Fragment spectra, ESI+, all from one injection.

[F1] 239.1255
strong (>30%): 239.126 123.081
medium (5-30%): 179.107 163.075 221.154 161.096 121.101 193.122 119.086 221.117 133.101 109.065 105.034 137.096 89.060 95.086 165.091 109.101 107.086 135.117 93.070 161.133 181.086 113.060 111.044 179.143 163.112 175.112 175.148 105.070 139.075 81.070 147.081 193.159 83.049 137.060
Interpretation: Tentative composition C11H20NaO4+. The call may need more than this one scan. Elutes at 484 s.
Fragment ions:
  81.070 C6H9+
  83.049 C5H7O+
  89.060 C4H9O2+
  93.070 C7H9+
  95.086 C7H11+
  105.034 C7H5O+
  105.070 C8H9+
  107.086 C8H11+
  109.065 C7H9O+
  109.101 C8H13+
  111.044 C6H7O2+
  113.060 C6H9O2+
  119.086 C9H11+
  121.101 C9H13+
  123.081 C8H11O+
  133.101 C10H13+
  135.117 C10H15+
  137.060 C8H9O2+
  137.096 C9H13O+
  139.075 C8H11O2+
  147.081 C10H11O+
  161.096 C11H13O+
  163.112 C11H15O+
  165.091 C10H13O2+
  179.107 C11H15O2+
  239.126 precursor

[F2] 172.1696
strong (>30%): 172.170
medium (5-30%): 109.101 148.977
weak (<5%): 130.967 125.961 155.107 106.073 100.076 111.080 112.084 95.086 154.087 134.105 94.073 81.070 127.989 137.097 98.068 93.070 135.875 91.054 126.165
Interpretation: C10H22NO+; most likely C10H21NO as [M+H]+. No structure assigned. Elutes at 485 s.

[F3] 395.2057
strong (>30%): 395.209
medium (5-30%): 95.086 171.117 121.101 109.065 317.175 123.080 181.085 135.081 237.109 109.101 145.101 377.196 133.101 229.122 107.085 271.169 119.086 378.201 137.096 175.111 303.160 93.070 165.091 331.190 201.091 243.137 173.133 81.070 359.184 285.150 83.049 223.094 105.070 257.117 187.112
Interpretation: Composition C21H31O7+; not identified further. This scan alone may not settle the call. Elutes at 487 s.
Fragment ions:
  81.070 C6H9+
  83.049 C5H7O+
  93.070 C7H9+
  95.086 C7H11+
  105.070 C8H9+
  107.085 C8H11+
  109.065 C7H9O+
  109.101 C8H13+
  119.086 C9H11+
  121.101 C9H13+
  123.080 C8H11O+
  133.101 C10H13+
  135.081 C9H11O+
  137.096 C9H13O+
  145.101 C11H13+
  165.091 C10H13O2+
  171.117 C13H15+
  173.133 C13H17+
  175.111 C12H15O+
  187.112 C13H15O+
  201.091 C13H13O2+
  229.122 C15H17O2+
  271.169 C18H23O2+
  285.150 C18H21O3+
  303.160 C18H23O4+
  317.175 C19H25O4+
  331.190 C20H27O4+
  359.184 C21H27O5+
  377.196 C21H29O6+
  395.209 precursor

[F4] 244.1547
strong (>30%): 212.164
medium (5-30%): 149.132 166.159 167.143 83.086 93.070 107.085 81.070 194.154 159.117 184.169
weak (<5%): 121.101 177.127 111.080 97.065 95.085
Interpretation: Tentative composition C12H22NO4+. This scan alone may not settle the call. Elutes at 499 s.

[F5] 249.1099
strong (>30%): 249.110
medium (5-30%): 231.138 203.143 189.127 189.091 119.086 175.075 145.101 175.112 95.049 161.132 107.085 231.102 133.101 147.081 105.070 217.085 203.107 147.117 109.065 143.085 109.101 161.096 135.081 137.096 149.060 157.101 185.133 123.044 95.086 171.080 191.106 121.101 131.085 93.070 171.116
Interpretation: C12H18NaO4+; most likely C12H18O4 as [M+Na]+. No structure assigned. This ion alone may not settle the call. Elutes at 499 s.
Fragment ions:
  93.070 C7H9+
  95.049 C6H7O+
  95.086 C7H11+
  105.070 C8H9+
  107.085 C8H11+
  109.065 C7H9O+
  109.101 C8H13+
  119.086 C9H11+
  121.101 C9H13+
  123.044 C7H7O2+
  131.085 C10H11+
  133.101 C10H13+
  135.081 C9H11O+
  137.096 C9H13O+
  143.085 C11H11+
  145.101 C11H13+
  147.081 C10H11O+
  147.117 C11H15+
  149.060 C9H9O2+
  157.101 C12H13+
  161.096 C11H13O+
  171.080 C12H11O+
  175.075 C11H11O2+
  175.112 C12H15O+
  189.091 C12H13O2+
  191.106 C12H15O2+
  249.110 precursor

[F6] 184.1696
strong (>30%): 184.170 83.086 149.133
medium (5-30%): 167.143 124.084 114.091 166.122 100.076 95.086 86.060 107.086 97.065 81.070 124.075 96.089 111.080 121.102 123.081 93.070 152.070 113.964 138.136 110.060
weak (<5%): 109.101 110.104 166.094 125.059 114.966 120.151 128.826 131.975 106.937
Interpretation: C11H22NO+; most likely C11H21NO as [M+H]+. No structure assigned. Elutes at 499 s.
Fragment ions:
  81.070 C6H9+
  83.086 C6H11+
  86.060 C4H8NO+
  93.070 C7H9+
  95.086 C7H11+
  97.065 C6H9O+
  100.076 C5H10NO+
  107.086 C8H11+
  109.101 C8H13+
  111.080 C7H11O+
  114.091 C6H12NO+
  121.102 C9H13+
  149.133 C11H17+
  167.143 C11H19O+
  184.170 precursor

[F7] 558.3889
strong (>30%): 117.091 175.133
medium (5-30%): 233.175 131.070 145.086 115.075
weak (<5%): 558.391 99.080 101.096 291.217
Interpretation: By mass alone: 145.086 C7H13O3+, 131.070 C6H11O3+, 117.091 C6H13O2+, 115.075 C6H11O2+. Candidate ion formulas, none certain: C28H58NNaO6P+ (score 0.29, explains 94%); C32H52N3O5+ (score 0.09, explains 94%). Elutes at 506 s.

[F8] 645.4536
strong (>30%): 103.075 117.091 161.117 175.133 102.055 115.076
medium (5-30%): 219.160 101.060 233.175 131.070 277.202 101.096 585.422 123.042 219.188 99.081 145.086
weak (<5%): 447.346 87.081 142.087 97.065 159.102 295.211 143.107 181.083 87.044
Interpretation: By mass alone: 161.117 C8H17O3+, 145.086 C7H13O3+, 131.070 C6H11O3+, 117.091 C6H13O2+, 115.076 C6H11O2+, 103.075 C5H11O2+, 102.055 C4H8NO2+, 101.096 C6H13O+, 101.060 C5H9O2+, 99.081 C6H11O+. Elutes at 513 s.

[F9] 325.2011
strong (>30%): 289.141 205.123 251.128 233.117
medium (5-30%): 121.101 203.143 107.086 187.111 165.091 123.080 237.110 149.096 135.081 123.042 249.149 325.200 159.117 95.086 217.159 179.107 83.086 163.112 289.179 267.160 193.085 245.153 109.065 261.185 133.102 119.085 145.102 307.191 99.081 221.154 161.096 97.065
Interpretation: Composition C18H29O5+; not identified further. Elutes at 519 s.
Fragment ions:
  83.086 C6H11+
  95.086 C7H11+
  97.065 C6H9O+
  99.081 C6H11O+
  107.086 C8H11+
  109.065 C7H9O+
  119.085 C9H11+
  121.101 C9H13+
  123.080 C8H11O+
  133.102 C10H13+
  135.081 C9H11O+
  145.102 C11H13+
  149.096 C10H13O+
  159.117 C12H15+
  161.096 C11H13O+
  163.112 C11H15O+
  165.091 C10H13O2+
  179.107 C11H15O2+
  203.143 C14H19O+
  205.123 C13H17O2+
  217.159 C15H21O+
  221.154 C14H21O2+
  245.153 C16H21O2+
  249.149 C15H21O3+
  251.128 C14H19O4+
  261.185 C17H25O2+
  267.160 C15H23O4+
  289.179 C18H25O3+
  307.191 C18H27O4+
  325.200 precursor
Chance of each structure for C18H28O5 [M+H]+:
  CC(=O)CC1OC2OC3(C)CCC4C(C)CCC(C1C)C24OO3: 9%
  CC(C)C1C(=O)OC2OC3(C)CCC4C(C)CCC1(C)C24OO3: 3%
  something else: 88%

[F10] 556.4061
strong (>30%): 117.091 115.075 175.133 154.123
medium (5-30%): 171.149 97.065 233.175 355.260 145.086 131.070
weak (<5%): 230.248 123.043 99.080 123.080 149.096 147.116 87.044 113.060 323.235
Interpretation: Composition C27H58NO10+; not identified further. This scan alone may not settle the call. Elutes at 525 s.
Fragment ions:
  97.065 C6H9O+
  115.075 C6H11O2+
  117.091 C6H13O2+
  131.070 C6H11O3+
  145.086 C7H13O3+
  154.123 C9H16NO+
  175.133 C9H19O3+
  230.248 C14H32NO+
  233.175 C12H25O4+

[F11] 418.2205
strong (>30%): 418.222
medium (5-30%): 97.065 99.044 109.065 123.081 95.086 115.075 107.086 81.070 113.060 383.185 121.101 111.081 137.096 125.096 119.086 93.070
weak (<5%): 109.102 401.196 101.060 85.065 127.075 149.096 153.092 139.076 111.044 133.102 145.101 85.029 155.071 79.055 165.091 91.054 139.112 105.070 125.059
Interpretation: Tentative composition C21H33NNaO6+. This ion alone may not settle the call. Elutes at 529 s.
Fragment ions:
  79.055 C6H7+
  81.070 C6H9+
  85.029 C4H5O2+
  85.065 C5H9O+
  91.054 C7H7+
  93.070 C7H9+
  95.086 C7H11+
  97.065 C6H9O+
  99.044 C5H7O2+
  101.060 C5H9O2+
  105.070 C8H9+
  107.086 C8H11+
  109.065 C7H9O+
  109.102 C8H13+
  111.044 C6H7O2+
  111.081 C7H11O+
  113.060 C6H9O2+
  115.075 C6H11O2+
  119.086 C9H11+
  121.101 C9H13+
  123.081 C8H11O+
  125.059 C7H9O2+
  125.096 C8H13O+
  127.075 C7H11O2+
  133.102 C10H13+
  137.096 C9H13O+
  139.076 C8H11O2+
  139.112 C9H15O+
  145.101 C11H13+
  149.096 C10H13O+
  153.092 C9H13O2+
  155.071 C9H10NNa+•
  165.091 C10H13O2+
  418.222 precursor

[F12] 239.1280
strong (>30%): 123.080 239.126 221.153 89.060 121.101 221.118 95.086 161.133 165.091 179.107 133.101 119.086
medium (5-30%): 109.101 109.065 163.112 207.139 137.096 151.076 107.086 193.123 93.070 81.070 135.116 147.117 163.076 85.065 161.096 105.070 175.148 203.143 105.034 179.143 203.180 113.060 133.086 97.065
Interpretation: Neutral losses: H2O to 221.118, CH2O2 to 193.123, C2H4O2 to 179.107, C5H8O4 to 107.086. By mass alone: 163.112 C11H15O+, 161.133 C12H17+, 151.076 C9H11O2+, 147.117 C11H15+, 137.096 C9H13O+, 135.116 C10H15+, 133.101 C10H13+, 133.086 C6H13O3+, 123.080 C8H11O+, 121.101 C9H13+, 119.086 C9H11+, 113.060 C6H9O2+, 109.101 C8H13+, 109.065 C7H9O+, 107.086 C8H11+, 105.070 C8H9+, 97.065 C6H9O+, 95.086 C7H11+, 93.070 C7H9+, 89.060 C4H9O2+, 85.065 C5H9O+, 81.070 C6H9+. Elutes at 532 s.

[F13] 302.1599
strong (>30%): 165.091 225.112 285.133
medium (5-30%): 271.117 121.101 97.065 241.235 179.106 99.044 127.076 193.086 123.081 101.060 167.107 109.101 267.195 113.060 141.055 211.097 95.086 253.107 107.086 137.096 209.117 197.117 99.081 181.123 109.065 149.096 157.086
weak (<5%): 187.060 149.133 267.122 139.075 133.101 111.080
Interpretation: Tentative composition C14H24NO6+. The call may need more than this one scan. Elutes at 535 s.
Fragment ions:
  95.086 C7H11+
  97.065 C6H9O+
  99.044 C5H7O2+
  99.081 C6H11O+
  101.060 C5H9O2+
  107.086 C8H11+
  109.065 C7H9O+
  109.101 C8H13+
  111.080 C7H11O+
  113.060 C6H9O2+
  121.101 C9H13+
  123.081 C8H11O+
  127.076 C7H11O2+
  133.101 C10H13+
  137.096 C9H13O+
  139.075 C8H11O2+
  141.055 C7H9O3+
  149.096 C10H13O+
  149.133 C11H17+
  157.086 C8H13O3+
  165.091 C10H13O2+
  167.107 C10H15O2+
  179.106 C11H15O2+
  181.123 C11H17O2+
  187.060 C8H11O5+
  193.086 C11H13O3+
  197.117 C11H17O3+
  209.117 C12H17O3+
  211.097 C11H15O4+
  225.112 C12H17O4+
  253.107 C13H17O5+
  267.122 C14H19O5+
  271.117 C13H19O6+
  285.133 C14H21O6+

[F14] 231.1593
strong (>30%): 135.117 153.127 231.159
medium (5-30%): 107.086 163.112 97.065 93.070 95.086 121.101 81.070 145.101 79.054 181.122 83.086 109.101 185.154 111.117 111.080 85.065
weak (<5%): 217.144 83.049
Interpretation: Tentatively 11-methoxy-11-oxoundecanoic acid, COC(=O)CCCCCCCCCC(=O)O or a related isomer (C12H22O4, [M+H]+). Elutes at 536 s.
Fragment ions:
  79.054 C6H7+
  81.070 C6H9+
  83.086 C6H11+
  85.065 C5H9O+
  93.070 C7H9+
  95.086 C7H11+
  97.065 C6H9O+
  107.086 C8H11+
  109.101 C8H13+
  111.080 C7H11O+
  111.117 C8H15+
  121.101 C9H13+
  135.117 C10H15+
  145.101 C11H13+
  153.127 C10H17O+
  163.112 C11H15O+
  181.122 C11H17O2+
  185.154 C11H21O2+
  217.144 C11H21O4+
  231.159 precursor
Chance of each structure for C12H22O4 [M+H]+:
  11-methoxy-11-oxoundecanoic acid, COC(=O)CCCCCCCCCC(=O)O: 22%
  Dodecanedioic acid, O=C(O)CCCCCCCCCCC(=O)O: 13%
  something else: 65%

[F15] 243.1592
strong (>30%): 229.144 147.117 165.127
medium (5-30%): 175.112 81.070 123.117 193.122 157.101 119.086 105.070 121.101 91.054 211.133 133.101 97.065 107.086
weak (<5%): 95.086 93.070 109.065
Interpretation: Tentatively the lipid FA 12:2;O2 methyl ester (C13H22O4, [M+H]+). Elutes at 537 s.
Fragment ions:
  81.070 C6H9+
  91.054 C7H7+
  97.065 C6H9O+
  105.070 C8H9+
  107.086 C8H11+
  119.086 C9H11+
  121.101 C9H13+
  123.117 C9H15+
  133.101 C10H13+
  147.117 C11H15+
  157.101 C12H13+
  165.127 C11H17O+
  175.112 C12H15O+
  193.122 C12H17O2+
  211.133 C12H19O3+
  229.144 C12H21O4+

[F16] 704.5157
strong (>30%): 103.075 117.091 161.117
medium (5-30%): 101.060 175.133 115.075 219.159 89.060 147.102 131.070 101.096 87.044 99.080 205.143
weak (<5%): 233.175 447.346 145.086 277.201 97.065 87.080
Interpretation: C34H74NO13+; most likely C34H70O13 as [M+NH4]+. No structure assigned. Likely class: Organooxygen compounds. Elutes at 540 s.
Fragment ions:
  87.044 C4H7O2+
  89.060 C4H9O2+
  99.080 C6H11O+
  101.060 C5H9O2+
  101.096 C6H13O+
  103.075 C5H11O2+
  115.075 C6H11O2+
  117.091 C6H13O2+
  131.070 C6H11O3+
  147.102 C7H15O3+
  161.117 C8H17O3+
  175.133 C9H19O3+
  205.143 C10H21O4+
  219.159 C11H23O4+
  233.175 C12H25O4+

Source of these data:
Source given for the study: environmental samples
Instrument: Q Exactive
Setting: dark incubation experiment
Extract: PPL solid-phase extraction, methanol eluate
Time: initial
Material: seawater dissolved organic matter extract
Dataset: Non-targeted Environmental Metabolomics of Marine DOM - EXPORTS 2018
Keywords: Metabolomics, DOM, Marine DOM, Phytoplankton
